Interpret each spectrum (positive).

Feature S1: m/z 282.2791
DOMINANT, over 60%: 282.279 [precursor]. MAJOR, 25 to 60%: 247.242 [C18H31+ (H2O + NH3 lost)]	265.252 [C18H33O+ (NH3 lost)]. MINOR, 5 to 25%: 95.085 [C7H11+]	97.101 [C7H13+]	100.075 [C5H10NO+]	109.101 [C8H13+]	111.117 [C8H15+]	114.091 [C6H12NO+]	121.101 [C9H13+]	128.107 [C7H14NO+]	135.117 [C10H15+]	142.123 [C8H16NO+]	149.132 [C11H17+]	163.148	177.164. TRACE, up to 5%: 139.112 [C9H15O+]	156.138 [C9H18NO+].
-> Tentatively the lipid FA 18:1 amide (C18H35NO, [M+H]+). Estimated probability 0.61. Elutes at 1.6 min.

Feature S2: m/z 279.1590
DOMINANT, over 60%: 149.023 [C8H5O3+]. TRACE, up to 5%: 122.063	180.905	201.048	220.887	220.970	229.923	233.060	239.922	255.175	260.864	269.244.
-> C16H23O4+; most likely C16H22O4 as [M+H]+. No structure assigned. Class: Benzene and substituted derivatives. Estimated probability 0.91. Elutes at 1.7 min.
Chance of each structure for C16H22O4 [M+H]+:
Dibutyl phthalate, CCCCOC(=O)c1ccccc1C(=O)OCCCC 0.30
Diisobutyl phthalate, CC(C)COC(=O)c1ccccc1C(=O)OCC(C)C 0.08
MEHP, CCCCC(CC)COC(=O)c1ccccc1C(=O)O 0.05
Octyl hydrogen phthalate, CCCCCCCCOC(=O)c1ccccc1C(=O)O 0.05
not listed 0.52

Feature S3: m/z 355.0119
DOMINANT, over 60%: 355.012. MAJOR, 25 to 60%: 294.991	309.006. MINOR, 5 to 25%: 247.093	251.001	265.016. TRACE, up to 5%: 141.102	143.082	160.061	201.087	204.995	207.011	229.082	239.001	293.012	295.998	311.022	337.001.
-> Precursor loses CH2O2 to 309.006, C2H4O2 to 294.991. Low-mass fragments fit 143.082 C6H11N2O2+. Formula: undetermined. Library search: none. Elutes at 2.1 min.

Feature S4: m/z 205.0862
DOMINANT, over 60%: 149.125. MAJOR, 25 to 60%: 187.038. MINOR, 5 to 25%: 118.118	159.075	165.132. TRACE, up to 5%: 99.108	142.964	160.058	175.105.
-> Ion formula probably C12H13O3+. A better scan would help confirm this. Some main peaks are unassigned, so the spectrum may be mixed. Elutes at 2.2 min.

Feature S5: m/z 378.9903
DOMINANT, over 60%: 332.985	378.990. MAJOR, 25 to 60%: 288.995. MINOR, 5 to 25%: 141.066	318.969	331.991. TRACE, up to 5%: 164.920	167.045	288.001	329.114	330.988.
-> Precursor loses CH2O2 to 332.985. Low-mass fragments fit 141.066 C6H9N2O2+. Tentative formulas, best first: C11H13N2O7P2S+, score 0.08. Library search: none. Elutes at 2.2 min.

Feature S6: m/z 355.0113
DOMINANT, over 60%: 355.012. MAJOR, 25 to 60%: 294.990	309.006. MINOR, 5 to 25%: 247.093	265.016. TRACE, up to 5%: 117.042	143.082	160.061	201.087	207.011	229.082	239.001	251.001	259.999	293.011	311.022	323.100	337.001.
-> Precursor loses CH2O2 to 309.006, C2H4O2 to 294.990. Low-mass fragments fit 143.082 C6H11N2O2+. Formula: undetermined. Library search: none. Elutes at 2.3 min.

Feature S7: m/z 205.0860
DOMINANT, over 60%: 149.095 [C10H13O+ (C2O2 lost)]. MAJOR, 25 to 60%: 188.154. MINOR, 5 to 25%: 135.053	143.162	159.146	163.132	177.097. TRACE, up to 5%: 109.074	116.117	130.060	131.052	134.129	144.068	145.006	157.996	162.190	164.015.
-> Ion formula probably C12H13O3+. A better scan would help confirm this. Estimated probability 0.77. Elutes at 2.4 min.

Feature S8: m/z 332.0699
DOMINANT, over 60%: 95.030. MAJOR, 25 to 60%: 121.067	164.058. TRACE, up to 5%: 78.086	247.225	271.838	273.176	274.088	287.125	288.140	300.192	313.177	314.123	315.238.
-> Ion formula C15H14N3O4S+; adduct and structure open. A better scan would help confirm this. Elutes at 2.4 min.

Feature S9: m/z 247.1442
DOMINANT, over 60%: 188.071 [C11H10NO2+ (C3H9N lost)]. MAJOR, 25 to 60%: 124.087	215.089. MINOR, 5 to 25%: 104.992	146.060 [C9H8NO+]	164.921. TRACE, up to 5%: 121.101	135.117	144.081	149.133	163.147	186.912.
-> Ion formula probably C14H19N2O2+. Estimated probability 0.70. Elutes at 2.5 min.

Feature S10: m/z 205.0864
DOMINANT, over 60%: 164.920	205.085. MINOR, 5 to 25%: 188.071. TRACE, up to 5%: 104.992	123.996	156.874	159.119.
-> Reads as inorganic or metal-containing ion. A better scan would help confirm this. Estimated probability 0.78. Elutes at 2.5 min.

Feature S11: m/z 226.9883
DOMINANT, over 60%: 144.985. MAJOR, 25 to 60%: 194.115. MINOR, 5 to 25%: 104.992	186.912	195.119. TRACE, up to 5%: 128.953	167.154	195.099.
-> Probably not a sample metabolite as such: salt cluster ion, C4H7O5Na4+. A better scan would help confirm this. Estimated probability 0.95. Elutes at 2.7 min.

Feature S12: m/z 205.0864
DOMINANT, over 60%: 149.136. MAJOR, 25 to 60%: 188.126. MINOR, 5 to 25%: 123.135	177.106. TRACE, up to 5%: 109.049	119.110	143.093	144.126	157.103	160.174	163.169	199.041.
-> Ion formula probably C12H13O3+. A better scan would help confirm this. Some main peaks are unassigned, so the spectrum may be mixed. Elutes at 2.8 min.

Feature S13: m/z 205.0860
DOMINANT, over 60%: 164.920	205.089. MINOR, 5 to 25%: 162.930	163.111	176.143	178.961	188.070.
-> Ion formula probably C12H13O3+. A better scan would help confirm this. Elutes at 3.0 min.

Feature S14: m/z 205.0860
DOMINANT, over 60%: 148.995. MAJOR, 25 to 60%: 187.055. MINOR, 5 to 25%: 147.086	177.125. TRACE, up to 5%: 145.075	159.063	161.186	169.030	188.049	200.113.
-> Ion formula probably C12H13O3+. A better scan would help confirm this. Some main peaks are unassigned, so the spectrum may be mixed. Elutes at 3.2 min.

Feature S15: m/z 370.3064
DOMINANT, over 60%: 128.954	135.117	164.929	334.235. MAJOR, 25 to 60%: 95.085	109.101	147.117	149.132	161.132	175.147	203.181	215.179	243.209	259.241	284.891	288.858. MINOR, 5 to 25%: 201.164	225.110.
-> Low-mass fragments fit 161.132 C12H17+, 149.132 C11H17+, 147.117 C11H15+, 135.117 C10H15+, 109.101 C8H13+, 95.085 C7H11+. Formula: undetermined. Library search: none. Elutes at 3.2 min.

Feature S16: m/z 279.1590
DOMINANT, over 60%: 149.023 [C8H5O3+]. TRACE, up to 5%: 95.085	220.972.
-> C16H23O4+; most likely C16H22O4 as [M+H]+. No structure assigned. Class: Benzene and substituted derivatives. Estimated probability 0.77. Elutes at 3.3 min.
Chance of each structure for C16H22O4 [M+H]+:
Dibutyl phthalate, CCCCOC(=O)c1ccccc1C(=O)OCCCC 0.27
Diisobutyl phthalate, CC(C)COC(=O)c1ccccc1C(=O)OCC(C)C 0.05
Octyl hydrogen phthalate, CCCCCCCCOC(=O)c1ccccc1C(=O)O 0.05
not listed 0.63

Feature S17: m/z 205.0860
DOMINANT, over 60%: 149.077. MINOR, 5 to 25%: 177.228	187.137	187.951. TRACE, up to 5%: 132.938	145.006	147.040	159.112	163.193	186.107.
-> Ion formula probably C12H13O3+. A better scan would help confirm this. Some main peaks are unassigned, so the spectrum may be mixed. Elutes at 3.4 min.

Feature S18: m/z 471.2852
DOMINANT, over 60%: 181.086 [C10H13O3+]	291.207 [C17H27N2O2+]	471.285 [precursor]. TRACE, up to 5%: 166.062	260.164	303.207 [C18H27N2O2+]	304.210.
-> Ion formula probably C27H39N2O5+. Class: Benzene and substituted derivatives. Estimated probability 0.53. Elutes at 3.4 min.

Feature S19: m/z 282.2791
DOMINANT, over 60%: 282.279 [precursor]. MAJOR, 25 to 60%: 247.242 [C18H31+ (H2O + NH3 lost)]	265.252 [C18H33O+ (NH3 lost)]. MINOR, 5 to 25%: 95.085 [C7H11+]	97.101 [C7H13+]	100.075 [C5H10NO+]	109.101 [C8H13+]	111.117 [C8H15+]	114.091 [C6H12NO+]	121.101 [C9H13+]	128.107 [C7H14NO+]	135.117 [C10H15+]	142.123 [C8H16NO+]	149.132 [C11H17+]	163.148	177.164. TRACE, up to 5%: 139.112 [C9H15O+]	156.138 [C9H18NO+].
-> Tentatively the lipid FA 18:1 amide (C18H35NO, [M+H]+). Estimated probability 0.61. Elutes at 3.4 min.

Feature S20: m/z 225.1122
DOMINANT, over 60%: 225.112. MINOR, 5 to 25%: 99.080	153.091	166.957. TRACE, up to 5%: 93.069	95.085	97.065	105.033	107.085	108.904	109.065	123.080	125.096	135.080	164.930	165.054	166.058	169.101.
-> Low-mass fragments fit 135.080 C9H11O+, 125.096 C8H13O+, 123.080 C8H11O+, 109.065 C7H9O+, 107.085 C8H11+, 99.080 C6H11O+, 97.065 C6H9O+, 93.069 C7H9+. Formula: undetermined. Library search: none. Elutes at 3.6 min.

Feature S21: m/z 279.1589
DOMINANT, over 60%: 149.023 [C8H5O3+]. TRACE, up to 5%: 109.101	137.132	261.219	262.225.
-> C16H23O4+; most likely C16H22O4 as [M+H]+. No structure assigned. Class: Benzene and substituted derivatives. Estimated probability 0.99. Elutes at 3.6 min.
Chance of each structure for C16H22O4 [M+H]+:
Dibutyl phthalate, CCCCOC(=O)c1ccccc1C(=O)OCCCC 0.30
Diisobutyl phthalate, CC(C)COC(=O)c1ccccc1C(=O)OCC(C)C 0.07
MEHP, CCCCC(CC)COC(=O)c1ccccc1C(=O)O 0.05
not listed 0.58

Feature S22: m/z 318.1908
DOMINANT, over 60%: 113.060 [C6H9O2+]. MINOR, 5 to 25%: 275.290	280.055. TRACE, up to 5%: 142.102	166.813	166.823	180.088.
-> Ion formula probably C15H28NO6+. A better scan would help confirm this. Estimated probability 0.70. Elutes at 3.7 min.

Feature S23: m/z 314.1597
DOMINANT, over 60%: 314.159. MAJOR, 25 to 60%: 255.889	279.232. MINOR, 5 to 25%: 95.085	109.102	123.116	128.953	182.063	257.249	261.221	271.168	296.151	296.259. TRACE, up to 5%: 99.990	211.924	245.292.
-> Precursor loses H2O to 296.151. Low-mass fragments fit 109.102 C8H13+, 95.085 C7H11+. Formula: undetermined. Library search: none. Elutes at 3.7 min.

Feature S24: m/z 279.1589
DOMINANT, over 60%: 149.023 [C8H5O3+]. TRACE, up to 5%: 95.085	109.100	243.209	261.220	262.224.
-> C16H23O4+; most likely C16H22O4 as [M+H]+. No structure assigned. Class: Benzene and substituted derivatives. Estimated probability 0.99. Elutes at 3.8 min.
Chance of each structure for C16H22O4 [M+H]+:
Dibutyl phthalate, CCCCOC(=O)c1ccccc1C(=O)OCCCC 0.30
Diisobutyl phthalate, CC(C)COC(=O)c1ccccc1C(=O)OCC(C)C 0.07
MEHP, CCCCC(CC)COC(=O)c1ccccc1C(=O)O 0.05
not listed 0.58

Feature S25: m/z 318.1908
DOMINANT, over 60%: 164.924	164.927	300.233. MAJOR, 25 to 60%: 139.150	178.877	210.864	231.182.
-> Ion formula probably C15H28NO6+. A better scan would help confirm this. Elutes at 3.9 min.

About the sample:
Organism: Homo sapiens
Run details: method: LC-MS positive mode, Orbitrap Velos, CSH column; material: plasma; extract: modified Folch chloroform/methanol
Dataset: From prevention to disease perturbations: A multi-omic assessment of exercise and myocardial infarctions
